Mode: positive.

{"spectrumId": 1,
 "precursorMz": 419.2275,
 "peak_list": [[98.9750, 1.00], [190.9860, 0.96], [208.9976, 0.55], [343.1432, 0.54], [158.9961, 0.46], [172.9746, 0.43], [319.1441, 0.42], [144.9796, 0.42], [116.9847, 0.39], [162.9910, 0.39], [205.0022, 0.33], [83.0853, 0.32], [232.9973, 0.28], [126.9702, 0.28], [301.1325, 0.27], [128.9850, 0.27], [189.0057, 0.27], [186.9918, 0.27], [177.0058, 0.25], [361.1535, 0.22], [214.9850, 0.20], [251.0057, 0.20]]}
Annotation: Best ion formula, uncertain: C20H35O9+. This scan alone may not settle the call. Much of the strong signal is not assigned to this ion. Retention 4.5 min.

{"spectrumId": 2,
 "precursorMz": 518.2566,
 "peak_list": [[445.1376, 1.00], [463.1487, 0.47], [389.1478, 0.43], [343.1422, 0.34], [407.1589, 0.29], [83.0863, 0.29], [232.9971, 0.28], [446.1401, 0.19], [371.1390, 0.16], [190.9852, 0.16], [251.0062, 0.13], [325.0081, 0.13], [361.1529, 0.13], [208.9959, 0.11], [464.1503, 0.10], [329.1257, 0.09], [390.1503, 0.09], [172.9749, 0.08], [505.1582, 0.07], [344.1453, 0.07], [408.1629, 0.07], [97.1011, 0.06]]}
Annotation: Best ion formula, uncertain: C24H40NO11+. This ion alone may not settle the call. Much of the strong signal is not assigned to this ion. Retention 4.5 min.

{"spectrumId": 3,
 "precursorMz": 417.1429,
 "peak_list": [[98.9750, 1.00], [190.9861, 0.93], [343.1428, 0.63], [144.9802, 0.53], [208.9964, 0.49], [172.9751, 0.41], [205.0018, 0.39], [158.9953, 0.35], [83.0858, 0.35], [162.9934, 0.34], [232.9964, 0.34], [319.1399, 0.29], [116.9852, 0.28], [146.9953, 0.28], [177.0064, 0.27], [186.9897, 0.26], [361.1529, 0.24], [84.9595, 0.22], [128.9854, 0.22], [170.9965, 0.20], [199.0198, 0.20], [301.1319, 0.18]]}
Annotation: Likely metal adduct ion. Retention 4.6 min.

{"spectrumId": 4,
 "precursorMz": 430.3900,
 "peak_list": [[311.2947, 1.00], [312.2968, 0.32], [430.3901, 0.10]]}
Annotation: [M]+ of C25H52NO4; a weak lead is bis(2-hydroxyethyl)-methyl-(2-octadecanoyloxyethyl)azanium, CCCCCCCCCCCCCCCCCC(=O)OCC[N+](C)(CCO)CCO or something close to it. Retention 7.7 min.
Assigned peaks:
  m/z 311.2947 C20H39O2+
  m/z 430.3901 C25H52NO4+ precursor
Ranked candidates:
  bis(2-hydroxyethyl)-methyl-(2-octadecanoyloxyethyl)azanium, CCCCCCCCCCCCCCCCCC(=O)OCC[N+](C)(CCO)CCO as [M]+, p=0.62
  2-(2-prop-2-enoxyethoxy)ethyl octadecanoate, C=CCOCCOCCOC(=O)CCCCCCCCCCCCCCCCC as [M+NH4]+, p=0.04
  2-[2-[2-(methylamino)ethoxy]ethoxy]ethyl octadecanoate, CCCCCCCCCCCCCCCCCC(=O)OCCOCCOCCNC as [M+H]+, p=0.03
  not listed, p=0.31

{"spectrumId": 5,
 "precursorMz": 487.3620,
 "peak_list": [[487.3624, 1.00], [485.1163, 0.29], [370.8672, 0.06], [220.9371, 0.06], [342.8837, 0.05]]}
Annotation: Best ion formula, uncertain: C25H52NaO7+. This ion alone may not settle the call. Retention 7.8 min.

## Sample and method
Species: Homo sapiens
MS platform: impact
Sample metadata: clinical group: type 1 diabetes; method: C18 RP-UHPLC, positive mode, Bruker Maxis Impact; material: Urine
Dataset: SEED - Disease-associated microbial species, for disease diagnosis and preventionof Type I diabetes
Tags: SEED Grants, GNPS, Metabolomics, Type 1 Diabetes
